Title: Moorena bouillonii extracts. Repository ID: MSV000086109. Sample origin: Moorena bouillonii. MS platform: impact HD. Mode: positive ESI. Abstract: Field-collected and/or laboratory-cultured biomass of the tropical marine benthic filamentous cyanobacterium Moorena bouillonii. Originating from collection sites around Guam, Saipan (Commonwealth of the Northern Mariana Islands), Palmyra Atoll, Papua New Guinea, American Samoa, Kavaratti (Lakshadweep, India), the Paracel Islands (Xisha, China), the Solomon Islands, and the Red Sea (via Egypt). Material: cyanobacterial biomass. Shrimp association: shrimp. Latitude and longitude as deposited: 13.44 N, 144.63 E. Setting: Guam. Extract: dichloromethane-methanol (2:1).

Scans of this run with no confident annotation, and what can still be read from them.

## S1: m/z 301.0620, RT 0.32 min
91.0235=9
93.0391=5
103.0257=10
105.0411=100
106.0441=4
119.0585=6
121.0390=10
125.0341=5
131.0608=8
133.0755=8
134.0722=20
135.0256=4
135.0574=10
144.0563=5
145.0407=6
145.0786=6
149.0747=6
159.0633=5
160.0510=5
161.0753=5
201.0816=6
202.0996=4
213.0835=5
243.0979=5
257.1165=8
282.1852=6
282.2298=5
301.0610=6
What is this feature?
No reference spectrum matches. No formula scored well. Fragments with one fitting formula: 133.0755 C8H9N2+, 131.0608 C8H7N2+.

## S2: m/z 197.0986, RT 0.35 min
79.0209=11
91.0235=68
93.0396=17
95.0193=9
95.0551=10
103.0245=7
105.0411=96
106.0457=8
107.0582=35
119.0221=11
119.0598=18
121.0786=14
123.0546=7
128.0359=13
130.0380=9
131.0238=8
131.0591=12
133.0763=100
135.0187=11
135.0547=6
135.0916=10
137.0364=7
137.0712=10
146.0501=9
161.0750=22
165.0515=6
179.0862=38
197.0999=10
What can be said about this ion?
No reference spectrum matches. No formula scored well. Fragments with one fitting formula: 135.0916 C8H11N2+.

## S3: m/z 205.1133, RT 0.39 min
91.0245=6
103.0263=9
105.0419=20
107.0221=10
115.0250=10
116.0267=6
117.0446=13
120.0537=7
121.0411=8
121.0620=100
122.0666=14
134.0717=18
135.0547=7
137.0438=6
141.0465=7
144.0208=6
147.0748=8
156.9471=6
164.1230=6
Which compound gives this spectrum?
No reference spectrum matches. No formula scored well.

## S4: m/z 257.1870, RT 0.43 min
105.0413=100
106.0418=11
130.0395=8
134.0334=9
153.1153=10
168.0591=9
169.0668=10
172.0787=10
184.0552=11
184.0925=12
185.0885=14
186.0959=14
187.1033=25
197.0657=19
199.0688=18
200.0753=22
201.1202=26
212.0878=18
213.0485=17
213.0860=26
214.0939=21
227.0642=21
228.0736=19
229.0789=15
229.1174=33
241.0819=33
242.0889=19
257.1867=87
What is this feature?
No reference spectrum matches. No formula scored well.

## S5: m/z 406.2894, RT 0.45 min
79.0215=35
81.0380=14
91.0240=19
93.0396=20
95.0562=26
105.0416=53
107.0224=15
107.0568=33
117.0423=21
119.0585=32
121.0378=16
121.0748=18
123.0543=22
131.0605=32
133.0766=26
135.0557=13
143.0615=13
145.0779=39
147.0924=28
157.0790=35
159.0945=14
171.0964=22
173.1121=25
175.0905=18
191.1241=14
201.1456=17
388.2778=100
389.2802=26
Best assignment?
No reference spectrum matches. No formula scored well. Losses from the precursor: H2O to 388.2778. Fragments with one fitting formula: 133.0766 C8H9N2+, 131.0605 C8H7N2+.

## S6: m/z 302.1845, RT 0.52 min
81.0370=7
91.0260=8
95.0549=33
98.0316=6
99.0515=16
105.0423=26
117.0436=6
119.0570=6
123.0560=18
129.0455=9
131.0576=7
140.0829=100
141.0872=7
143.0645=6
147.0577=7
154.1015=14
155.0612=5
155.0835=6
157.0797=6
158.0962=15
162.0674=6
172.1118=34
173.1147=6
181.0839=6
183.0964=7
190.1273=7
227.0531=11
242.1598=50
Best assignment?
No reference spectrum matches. No formula scored well. Fragments with one fitting formula: 172.1118 C12H14N+, 158.0962 C11H12N+.

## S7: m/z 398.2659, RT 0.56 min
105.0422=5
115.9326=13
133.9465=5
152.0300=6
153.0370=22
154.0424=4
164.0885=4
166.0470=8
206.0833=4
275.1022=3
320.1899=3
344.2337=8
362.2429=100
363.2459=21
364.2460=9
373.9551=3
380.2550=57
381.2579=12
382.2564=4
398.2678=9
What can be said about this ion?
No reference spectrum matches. Candidate ion formulas, none certain: C20H36N3O5+ (score 0.72, explains 42%). If right, neutral C20H35N3O5, [M+H]+. If C20H36N3O5+: fragment formulas: 380.2550 C20H34N3O4+, 362.2429 C20H32N3O3+, 344.2337 C20H30N3O2+. Losses from the precursor: H2O to 380.2550, 2 H2O to 362.2429.

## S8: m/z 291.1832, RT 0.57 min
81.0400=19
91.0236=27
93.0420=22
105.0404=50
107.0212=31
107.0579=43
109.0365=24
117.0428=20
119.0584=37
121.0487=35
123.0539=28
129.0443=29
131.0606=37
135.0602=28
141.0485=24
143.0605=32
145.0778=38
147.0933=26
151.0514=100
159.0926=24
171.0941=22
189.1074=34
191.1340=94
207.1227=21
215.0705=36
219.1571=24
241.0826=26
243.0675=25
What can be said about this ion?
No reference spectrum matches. No formula scored well. Fragments with one fitting formula: 143.0605 C9H7N2+, 131.0606 C8H7N2+, 129.0443 C8H5N2+.

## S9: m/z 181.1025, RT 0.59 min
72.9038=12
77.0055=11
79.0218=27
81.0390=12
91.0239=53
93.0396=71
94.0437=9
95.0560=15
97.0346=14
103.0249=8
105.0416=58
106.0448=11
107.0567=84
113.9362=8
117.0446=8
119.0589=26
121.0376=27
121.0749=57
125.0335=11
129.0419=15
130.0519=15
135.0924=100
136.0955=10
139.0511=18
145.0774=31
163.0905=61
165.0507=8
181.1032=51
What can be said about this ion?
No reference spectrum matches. No formula scored well. Losses from the precursor: H2O to 163.0905.

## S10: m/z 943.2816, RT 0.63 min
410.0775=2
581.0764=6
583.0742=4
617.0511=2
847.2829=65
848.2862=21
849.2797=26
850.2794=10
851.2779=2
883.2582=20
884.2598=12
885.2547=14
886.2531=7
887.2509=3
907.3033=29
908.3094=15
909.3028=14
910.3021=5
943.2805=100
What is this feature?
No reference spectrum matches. No formula scored well. Losses from the precursor: HCl to 907.3033, C2H4O2 to 883.2582.

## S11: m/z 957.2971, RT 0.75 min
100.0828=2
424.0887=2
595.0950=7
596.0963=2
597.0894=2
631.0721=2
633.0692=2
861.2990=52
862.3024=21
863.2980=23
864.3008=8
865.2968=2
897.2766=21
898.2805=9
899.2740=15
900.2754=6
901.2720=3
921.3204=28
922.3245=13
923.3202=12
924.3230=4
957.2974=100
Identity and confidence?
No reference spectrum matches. No formula scored well. Losses from the precursor: HCl to 921.3204, C2H4O2 to 897.2766.

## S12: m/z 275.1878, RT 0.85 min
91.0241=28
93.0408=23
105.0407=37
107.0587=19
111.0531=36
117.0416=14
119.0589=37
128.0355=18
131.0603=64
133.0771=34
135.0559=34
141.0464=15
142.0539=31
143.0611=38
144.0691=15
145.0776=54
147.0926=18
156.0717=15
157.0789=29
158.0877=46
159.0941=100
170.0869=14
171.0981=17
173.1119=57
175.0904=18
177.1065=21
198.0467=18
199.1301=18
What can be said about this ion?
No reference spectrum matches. No formula scored well. Fragments with one fitting formula: 131.0603 C8H7N2+.

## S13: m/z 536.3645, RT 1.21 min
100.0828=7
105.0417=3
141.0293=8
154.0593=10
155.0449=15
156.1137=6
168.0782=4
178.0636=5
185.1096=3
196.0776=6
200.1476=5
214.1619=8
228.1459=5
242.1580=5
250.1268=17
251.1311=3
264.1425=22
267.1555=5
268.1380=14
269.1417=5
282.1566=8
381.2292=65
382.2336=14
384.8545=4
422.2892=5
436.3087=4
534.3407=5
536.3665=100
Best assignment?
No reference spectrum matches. No formula scored well. Fragments with one fitting formula: 155.0449 C6H7N2O3+, 141.0293 C5H5N2O3+.

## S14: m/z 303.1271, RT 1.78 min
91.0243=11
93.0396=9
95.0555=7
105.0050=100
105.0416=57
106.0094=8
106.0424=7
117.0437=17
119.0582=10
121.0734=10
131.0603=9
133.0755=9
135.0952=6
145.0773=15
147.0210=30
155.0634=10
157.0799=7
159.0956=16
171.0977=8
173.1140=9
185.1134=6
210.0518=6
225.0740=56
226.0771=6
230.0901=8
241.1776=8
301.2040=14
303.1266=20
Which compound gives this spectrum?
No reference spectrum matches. No formula scored well. Fragments with one fitting formula: 133.0755 C8H9N2+, 131.0603 C8H7N2+.

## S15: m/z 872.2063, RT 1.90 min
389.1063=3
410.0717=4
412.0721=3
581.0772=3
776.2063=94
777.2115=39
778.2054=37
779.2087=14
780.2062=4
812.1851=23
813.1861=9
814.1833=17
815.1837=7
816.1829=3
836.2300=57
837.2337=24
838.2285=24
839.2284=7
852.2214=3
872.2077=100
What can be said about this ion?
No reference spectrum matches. No formula scored well. Losses from the precursor: HCl to 836.2300, C2H4O2 to 812.1851.
